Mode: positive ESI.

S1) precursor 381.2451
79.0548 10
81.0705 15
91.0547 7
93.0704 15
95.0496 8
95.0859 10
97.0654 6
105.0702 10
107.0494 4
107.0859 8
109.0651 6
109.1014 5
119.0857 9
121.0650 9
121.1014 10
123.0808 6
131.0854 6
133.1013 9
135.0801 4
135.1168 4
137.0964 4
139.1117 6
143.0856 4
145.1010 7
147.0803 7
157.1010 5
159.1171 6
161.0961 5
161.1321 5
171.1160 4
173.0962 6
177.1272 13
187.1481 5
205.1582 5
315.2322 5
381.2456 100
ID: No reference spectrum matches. No confident formula. Fragments with one fitting formula: 173.0962 C12H13O+, 161.0961 C11H13O+, 159.1171 C12H15+, 147.0803 C10H11O+, 145.1010 C11H13+, 143.0856 C11H11+, 139.1117 C9H15O+, 137.0964 C9H13O+, 135.1168 C10H15+, 133.1013 C10H13+, 131.0854 C10H11+, 123.0808 C8H11O+, 121.1014 C9H13+, 121.0650 C8H9O+, 119.0857 C9H11+, 109.1014 C8H13+, 109.0651 C7H9O+, 107.0859 C8H11+, 107.0494 C7H7O+, 105.0702 C8H9+, 97.0654 C6H9O+, 95.0859 C7H11+, 95.0496 C6H7O+, 93.0704 C7H9+, 91.0547 C7H7+, 81.0705 C6H9+, 79.0548 C6H7+. It comes off at 8.1 min.

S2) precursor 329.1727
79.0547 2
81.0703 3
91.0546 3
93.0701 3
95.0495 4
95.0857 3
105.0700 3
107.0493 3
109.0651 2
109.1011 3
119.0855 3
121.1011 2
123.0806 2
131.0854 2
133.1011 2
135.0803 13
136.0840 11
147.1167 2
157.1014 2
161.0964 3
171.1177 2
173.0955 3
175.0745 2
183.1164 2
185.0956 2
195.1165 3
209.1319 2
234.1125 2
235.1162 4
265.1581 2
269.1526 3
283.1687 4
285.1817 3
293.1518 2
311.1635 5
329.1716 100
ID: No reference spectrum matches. No confident formula. Neutral losses: H2O to 311.1635, CH2O2 to 283.1687, C2H4O2 to 269.1526, C6H10O4 to 183.1164. Fragments with one fitting formula: 171.1177 C13H15+, 157.1014 C12H13+, 147.1167 C11H15+, 135.0803 C9H11O+, 133.1011 C10H13+, 131.0854 C10H11+, 123.0806 C8H11O+, 121.1011 C9H13+, 119.0855 C9H11+, 109.1011 C8H13+, 109.0651 C7H9O+, 107.0493 C7H7O+, 105.0700 C8H9+, 95.0857 C7H11+, 95.0495 C6H7O+, 93.0701 C7H9+, 91.0546 C7H7+, 81.0703 C6H9+, 79.0547 C6H7+. It comes off at 8.0 min.

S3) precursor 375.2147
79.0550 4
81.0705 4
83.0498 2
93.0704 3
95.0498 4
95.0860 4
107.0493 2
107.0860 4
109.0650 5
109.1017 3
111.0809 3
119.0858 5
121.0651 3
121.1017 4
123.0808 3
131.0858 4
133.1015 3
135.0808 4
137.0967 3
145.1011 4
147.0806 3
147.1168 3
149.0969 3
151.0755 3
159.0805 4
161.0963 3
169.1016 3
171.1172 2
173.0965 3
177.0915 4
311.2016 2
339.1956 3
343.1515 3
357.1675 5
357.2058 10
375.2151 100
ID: Ion formula probably C20H32NaO5+. This scan alone may not settle the call. Estimated probability 0.51. It comes off at 8.1 min.
Peaks:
m/z 79.0550 C6H7+
m/z 81.0705 C6H9+
m/z 83.0498 C5H7O+
m/z 93.0704 C7H9+
m/z 95.0498 C6H7O+
m/z 95.0860 C7H11+
m/z 107.0493 C7H7O+
m/z 107.0860 C8H11+
m/z 109.0650 C7H9O+
m/z 109.1017 C8H13+
m/z 111.0809 C7H11O+
m/z 119.0858 C9H11+
m/z 121.0651 C8H9O+
m/z 121.1017 C9H13+
m/z 123.0808 C8H11O+
m/z 131.0858 C10H11+
m/z 133.1015 C10H13+
m/z 135.0808 C9H11O+
m/z 137.0967 C9H13O+
m/z 145.1011 C11H13+
m/z 147.0806 C10H11O+
m/z 147.1168 C11H15+
m/z 149.0969 C10H13O+
m/z 151.0755 C9H11O2+
m/z 159.0805 C11H11O+
m/z 161.0963 C11H13O+
m/z 169.1016 C13H13+
m/z 171.1172 C13H15+
m/z 173.0965 C12H13O+
m/z 177.0915 C11H13O2+
m/z 375.2151 C20H32NaO5+ (precursor)

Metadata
Source given for the study: environmental samples
Acquired on: Q Exactive
Study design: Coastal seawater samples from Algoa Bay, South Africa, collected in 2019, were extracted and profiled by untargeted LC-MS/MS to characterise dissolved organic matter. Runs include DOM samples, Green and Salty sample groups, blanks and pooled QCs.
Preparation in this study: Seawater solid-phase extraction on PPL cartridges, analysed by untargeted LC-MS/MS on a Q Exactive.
Extract: PPL solid-phase extraction
Material: coastal sea water DOM
Project: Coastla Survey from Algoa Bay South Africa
